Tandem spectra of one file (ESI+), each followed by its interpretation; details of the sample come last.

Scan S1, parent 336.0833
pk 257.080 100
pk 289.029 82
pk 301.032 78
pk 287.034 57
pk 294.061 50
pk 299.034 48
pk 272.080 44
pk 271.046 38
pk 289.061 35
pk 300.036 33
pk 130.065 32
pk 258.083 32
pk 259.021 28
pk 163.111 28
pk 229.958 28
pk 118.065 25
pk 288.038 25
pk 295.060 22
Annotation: By mass alone: 130.065 C9H8N+, 118.065 C8H8N+. Often a marker: 130.065 (indole methylene); isomers are possible. Eluted at 1.8 min.

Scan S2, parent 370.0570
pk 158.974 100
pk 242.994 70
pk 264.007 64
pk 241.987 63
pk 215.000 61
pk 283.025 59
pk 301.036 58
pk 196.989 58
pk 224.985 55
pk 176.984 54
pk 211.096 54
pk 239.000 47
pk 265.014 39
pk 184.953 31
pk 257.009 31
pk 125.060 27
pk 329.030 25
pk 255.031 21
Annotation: By mass alone: 125.060 C7H9O2+. Eluted at 1.8 min.

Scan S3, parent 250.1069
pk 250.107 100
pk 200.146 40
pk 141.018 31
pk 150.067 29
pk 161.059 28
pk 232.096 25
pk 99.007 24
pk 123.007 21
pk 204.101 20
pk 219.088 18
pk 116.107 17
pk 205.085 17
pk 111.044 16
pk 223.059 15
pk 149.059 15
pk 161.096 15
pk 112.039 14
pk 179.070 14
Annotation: Composition C13H16NO4+; not identified further. Estimated probability 0.97. Eluted at 1.9 min.
Peaks:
- 99.007 = C4H3O3+
- 111.044 = C6H7O2+
- 112.039 = C5H6NO2+
- 141.018 = C6H5O4+
- 149.059 = C9H9O2+
- 150.067 = C9H10O2+•
- 161.059 = C10H9O2+ (C3H7NO2 lost)
- 161.096 = C11H13O+ (C2H3NO3 lost)
- 179.070 = C10H11O3+ (C3H5NO lost)
- 204.101 = C12H14NO2+ (CH2O2 lost)
- 205.085 = C12H13O3+ (CH3NO lost)
- 219.088 = C12H13NO3+•
- 232.096 = C13H14NO3+ (H2O lost)
- 250.107 = C13H16NO4+ precursor

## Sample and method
Source: Alternaria
Acquired on: Q Exactive
Material: fungal culture extract
Time: 3 weeks
Extract: ethyl acetate
Method: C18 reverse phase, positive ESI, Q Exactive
Title: Chemical and Genetic Fungal Diversity
